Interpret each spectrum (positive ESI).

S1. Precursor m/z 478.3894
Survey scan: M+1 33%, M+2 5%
102.1283; 142 = C6H16N+ | 88.1129; 1000 = C5H14N+
-> Best ion formula, uncertain: C29H52NO4+. (p = 0.71). It comes off at 3.7 min. CE 30.

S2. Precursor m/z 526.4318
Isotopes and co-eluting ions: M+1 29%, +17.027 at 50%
177.1126; 226 | 135.9867; 203 | 133.0863; 768 | 89.0604; 1000 | 85.1018; 284 = C6H13+
57.0709; 409 = C4H9+
-> Tentatively CCCCCCCCCCCCCOCCOCCOCCOCCOCCOCCOCCO or a related isomer (C27H56O8, [M+NH4]+). (p = 0.51). It comes off at 3.7 min. CE 30.
Possible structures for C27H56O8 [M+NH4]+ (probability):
0.51 CCCCCCCCCCCCCOCCOCCOCCOCCOCCOCCOCCO
0.04 CC(C)CCCCCCCCCCOCCOCCOCCOCCOCCOCCOCCO
0.45 something else

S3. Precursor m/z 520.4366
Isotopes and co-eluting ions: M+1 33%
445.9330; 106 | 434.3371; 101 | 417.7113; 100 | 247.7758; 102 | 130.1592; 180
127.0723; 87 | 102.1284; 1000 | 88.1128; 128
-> Tentative formulas, best first: C32H58NO4+ (score 0.71, explains 53%). If C32H58NO4+: fragment formulas: 130.1592 C8H20N+, 102.1284 C6H16N+, 88.1128 C5H14N+. It comes off at 3.7 min. CE 30.

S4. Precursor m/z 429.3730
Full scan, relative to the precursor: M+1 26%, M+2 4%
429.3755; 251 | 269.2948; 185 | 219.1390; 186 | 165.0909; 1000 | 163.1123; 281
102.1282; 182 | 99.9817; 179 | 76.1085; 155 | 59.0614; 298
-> Best ion formula, uncertain: C29H49O2+. This scan alone may not settle the call. It comes off at 3.7 min. CE 30.

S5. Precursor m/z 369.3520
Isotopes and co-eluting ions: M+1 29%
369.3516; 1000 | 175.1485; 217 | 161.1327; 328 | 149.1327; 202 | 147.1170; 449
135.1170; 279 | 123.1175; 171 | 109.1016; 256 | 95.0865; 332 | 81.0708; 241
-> No confident match or formula. It comes off at 3.7 min. CE 30.

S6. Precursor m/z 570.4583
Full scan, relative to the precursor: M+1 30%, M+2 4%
373.2779; 356 | 263.9474; 359 | 133.0863; 717 = C6H13O3+ | 89.0604; 1000 = C4H9O2+ | 57.0708; 371 = C4H9+
-> C29H64NO9+; most likely C29H60O9 as [M+NH4]+. No structure assigned. Likely class: Organooxygen compounds. This scan alone may not settle the call. (p = 0.91). It comes off at 3.7 min. CE 30.
Possible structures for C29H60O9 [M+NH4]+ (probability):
0.19 CCCCCCCCCCCCCOCCOCCOCCOCCOCCOCCOCCOCCO
0.03 CCCCCCCCCCCCOCC(C)OCCOCCOCCOCCOCCOCCOCCO
0.03 CC(C)CCCCCCCCCCOCCOCCOCCOCCOCCOCCOCCOCCO
0.75 something else

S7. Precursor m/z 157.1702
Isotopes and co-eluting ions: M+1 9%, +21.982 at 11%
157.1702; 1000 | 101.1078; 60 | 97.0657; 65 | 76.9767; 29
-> Best ion formula, uncertain: C9H21N2+. This scan alone may not settle the call. It comes off at 3.7 min. CE 30.

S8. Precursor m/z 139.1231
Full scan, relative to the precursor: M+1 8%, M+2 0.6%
139.1230; 1000 = C8H15N2+ precursor | 124.0997; 5 | 110.0845; 53 | 109.0767; 13 = C6H9N2+ (loss of C2H6) | 97.0655; 5
83.0612; 33 = C4H7N2+ (loss of C4H8)
-> C8H15N2+; most likely C8H14N2 as [M+H]+. No structure assigned. (p = 0.81). It comes off at 3.8 min. CE 30.

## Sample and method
Species: Homo sapiens
Mass spectrometer: Thermo Q Exactive Orbitrap
Extract: methanol
Method: reversed-phase C18, positive mode
Clinical group: healthy control
Material: whole blood
This injection: sample source: Whole blood; disease state: Healthy control
Title: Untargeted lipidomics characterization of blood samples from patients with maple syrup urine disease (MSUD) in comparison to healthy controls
